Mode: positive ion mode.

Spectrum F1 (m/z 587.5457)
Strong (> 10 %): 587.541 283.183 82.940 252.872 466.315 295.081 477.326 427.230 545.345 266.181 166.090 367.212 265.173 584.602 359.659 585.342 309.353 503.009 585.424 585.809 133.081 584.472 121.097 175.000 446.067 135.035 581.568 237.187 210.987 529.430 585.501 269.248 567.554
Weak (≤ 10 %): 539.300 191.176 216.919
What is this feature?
Best ion formula, uncertain: C36H72N2NaO2+. This ion alone may not settle the call. Much of the strong signal is not assigned to this ion. tR 12.2 min.

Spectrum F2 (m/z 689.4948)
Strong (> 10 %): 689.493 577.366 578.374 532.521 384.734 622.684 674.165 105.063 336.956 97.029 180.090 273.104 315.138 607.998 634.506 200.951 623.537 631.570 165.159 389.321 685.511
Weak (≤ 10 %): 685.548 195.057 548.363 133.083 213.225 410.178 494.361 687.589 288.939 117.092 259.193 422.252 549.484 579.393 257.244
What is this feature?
Small ions: 117.092 C6H13O2+, 97.029 C5H5O2+. tR 12.2 min.

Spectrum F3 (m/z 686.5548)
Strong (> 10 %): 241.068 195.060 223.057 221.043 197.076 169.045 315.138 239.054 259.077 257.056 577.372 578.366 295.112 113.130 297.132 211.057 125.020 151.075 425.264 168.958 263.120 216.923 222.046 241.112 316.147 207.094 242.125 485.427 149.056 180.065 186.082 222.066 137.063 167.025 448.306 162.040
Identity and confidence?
Best ion formula, uncertain: C39H76NO8+. This scan alone may not settle the call. tR 12.4 min.

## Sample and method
Source given for the study: Homo sapiens
Acquired on: maXis
Preparation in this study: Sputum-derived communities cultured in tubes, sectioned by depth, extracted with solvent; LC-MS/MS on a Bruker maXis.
Treatment: untreated
Material: sputum culture section
Study: 3D WinCF Tubes
Repository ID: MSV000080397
